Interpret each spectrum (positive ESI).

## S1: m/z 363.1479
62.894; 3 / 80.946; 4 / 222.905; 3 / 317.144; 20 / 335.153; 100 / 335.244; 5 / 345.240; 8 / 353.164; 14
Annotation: Ranked ion formulas (unconfirmed): C17H23N4O3S+, score 0.11. Losses from the precursor: CO to 335.153. The spectrum may be mixed. Eluted at 13.9 min. Energy setting: 32.

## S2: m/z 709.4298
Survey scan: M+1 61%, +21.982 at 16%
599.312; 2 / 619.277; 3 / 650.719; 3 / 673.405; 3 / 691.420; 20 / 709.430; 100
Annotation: Ranked ion formulas (unconfirmed): C44H55F2N4O2+, score 1.00. Top candidate: [M+H]+ of C44H54F2N4O2. Losses from the precursor: H2O to 691.420. Eluted at 13.5 min. Energy setting: 32.

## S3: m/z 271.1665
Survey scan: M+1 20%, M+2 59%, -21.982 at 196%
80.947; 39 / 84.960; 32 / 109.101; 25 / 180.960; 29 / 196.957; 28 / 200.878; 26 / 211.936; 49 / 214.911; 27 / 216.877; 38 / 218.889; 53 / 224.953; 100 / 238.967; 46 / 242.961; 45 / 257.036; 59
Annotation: By mass alone: 109.101 C8H13+. Eluted at 15.1 min. Energy setting: 32.

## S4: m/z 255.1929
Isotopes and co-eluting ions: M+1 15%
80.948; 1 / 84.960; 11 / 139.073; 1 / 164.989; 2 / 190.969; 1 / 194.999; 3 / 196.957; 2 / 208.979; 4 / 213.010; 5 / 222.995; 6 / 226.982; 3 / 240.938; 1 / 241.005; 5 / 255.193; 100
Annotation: Not annotated. Eluted at 14.2 min. Energy setting: 32.

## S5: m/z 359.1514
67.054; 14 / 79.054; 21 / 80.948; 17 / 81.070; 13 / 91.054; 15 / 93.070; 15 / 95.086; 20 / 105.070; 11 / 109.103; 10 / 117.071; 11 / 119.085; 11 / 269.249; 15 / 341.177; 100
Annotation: By mass alone: 119.085 C9H11+, 105.070 C8H9+, 95.086 C7H11+, 93.070 C7H9+, 91.054 C7H7+, 81.070 C6H9+, 79.054 C6H7+, 67.054 C5H7+. The spectrum may be mixed. Eluted at 14.9 min. Energy setting: 32.

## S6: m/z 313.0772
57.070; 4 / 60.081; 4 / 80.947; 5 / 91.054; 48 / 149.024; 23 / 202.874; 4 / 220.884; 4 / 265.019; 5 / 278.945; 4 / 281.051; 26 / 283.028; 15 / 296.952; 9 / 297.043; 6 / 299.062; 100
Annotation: By mass alone: 91.054 C7H7+. Often a marker: 91.054 (benzyl or tropylium); isomers are possible. The spectrum may be mixed. Eluted at 14.8 min. Energy setting: 32.

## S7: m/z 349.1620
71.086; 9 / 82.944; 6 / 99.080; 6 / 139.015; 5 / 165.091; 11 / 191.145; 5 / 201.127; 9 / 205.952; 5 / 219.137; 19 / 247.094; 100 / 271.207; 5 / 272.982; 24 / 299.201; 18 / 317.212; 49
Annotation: By mass alone: 165.091 C10H13O2+, 71.086 C5H11+. The spectrum may be mixed. Eluted at 13.4 min. Energy setting: 32.

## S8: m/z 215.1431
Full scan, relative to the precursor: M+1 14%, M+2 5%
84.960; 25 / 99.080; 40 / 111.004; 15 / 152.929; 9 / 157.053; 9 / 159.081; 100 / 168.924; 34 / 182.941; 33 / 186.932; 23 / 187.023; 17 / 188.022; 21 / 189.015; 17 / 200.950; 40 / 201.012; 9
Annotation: Tentative composition C15H19O+. Possibly formed in the source. Eluted at 14.5 min. Energy setting: 32.

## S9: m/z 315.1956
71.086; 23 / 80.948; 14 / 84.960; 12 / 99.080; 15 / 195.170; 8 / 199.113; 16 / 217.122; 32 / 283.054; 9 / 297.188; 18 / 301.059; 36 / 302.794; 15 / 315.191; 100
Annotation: By mass alone: 99.080 C6H11O+, 71.086 C5H11+. The spectrum may be mixed. Eluted at 14.0 min. Energy setting: 32.

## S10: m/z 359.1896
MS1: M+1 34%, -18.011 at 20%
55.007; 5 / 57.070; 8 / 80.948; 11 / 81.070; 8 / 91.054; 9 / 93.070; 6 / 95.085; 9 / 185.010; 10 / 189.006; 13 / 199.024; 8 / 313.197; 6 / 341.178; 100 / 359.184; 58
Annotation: By mass alone: 95.085 C7H11+, 93.070 C7H9+, 91.054 C7H7+, 81.070 C6H9+, 57.070 C4H9+. Eluted at 14.9 min. Energy setting: 32.

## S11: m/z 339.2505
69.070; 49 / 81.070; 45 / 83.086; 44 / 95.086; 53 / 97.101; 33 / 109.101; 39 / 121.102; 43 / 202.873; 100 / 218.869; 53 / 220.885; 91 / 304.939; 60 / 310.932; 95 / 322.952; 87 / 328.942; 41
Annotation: Tentative composition C18H36NaO4+. Possibly formed in the source. The spectrum may be mixed. Eluted at 15.1 min. Energy setting: 32.

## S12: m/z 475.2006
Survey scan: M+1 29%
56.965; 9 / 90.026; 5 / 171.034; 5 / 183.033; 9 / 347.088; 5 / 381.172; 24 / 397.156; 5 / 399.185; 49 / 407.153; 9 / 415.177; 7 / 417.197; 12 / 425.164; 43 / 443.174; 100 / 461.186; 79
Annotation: Ranked ion formulas (unconfirmed): C23H31N4O5S+, score 0.11. Losses from the precursor: CH4O to 443.174. Eluted at 13.5 min. Energy setting: 32.

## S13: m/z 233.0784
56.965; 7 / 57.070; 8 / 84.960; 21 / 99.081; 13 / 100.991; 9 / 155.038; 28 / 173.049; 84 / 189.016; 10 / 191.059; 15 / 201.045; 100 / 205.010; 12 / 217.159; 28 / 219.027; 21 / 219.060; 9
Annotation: By mass alone: 99.081 C6H11O+, 57.070 C4H9+. The spectrum may be mixed. Eluted at 14.4 min. Energy setting: 32.

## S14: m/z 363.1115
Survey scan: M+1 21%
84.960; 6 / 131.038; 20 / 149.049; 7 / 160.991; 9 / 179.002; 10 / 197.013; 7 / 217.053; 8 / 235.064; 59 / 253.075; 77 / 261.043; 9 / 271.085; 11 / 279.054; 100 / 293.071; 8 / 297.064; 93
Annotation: Likely metal adduct ion. Eluted at 14.4 min. Energy setting: 32.

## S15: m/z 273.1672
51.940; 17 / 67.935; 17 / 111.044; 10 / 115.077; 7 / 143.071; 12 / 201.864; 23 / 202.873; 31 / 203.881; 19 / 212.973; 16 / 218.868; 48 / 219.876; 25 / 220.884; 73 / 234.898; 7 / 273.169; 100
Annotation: Likely inorganic or metal-containing ion. The spectrum may be mixed. Eluted at 14.9 min. Energy setting: 32.

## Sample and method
Sample origin: Homo sapiens
Acquired on: Thermo Q Exactive HF-X Orbitrap
Preparation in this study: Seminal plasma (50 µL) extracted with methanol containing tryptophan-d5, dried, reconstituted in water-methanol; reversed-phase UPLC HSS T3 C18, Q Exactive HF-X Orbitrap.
Material: seminal plasma
Clinical group: normal semen quality
Birth outcome: Live birth
This injection: seminal quality: NSQ
Title: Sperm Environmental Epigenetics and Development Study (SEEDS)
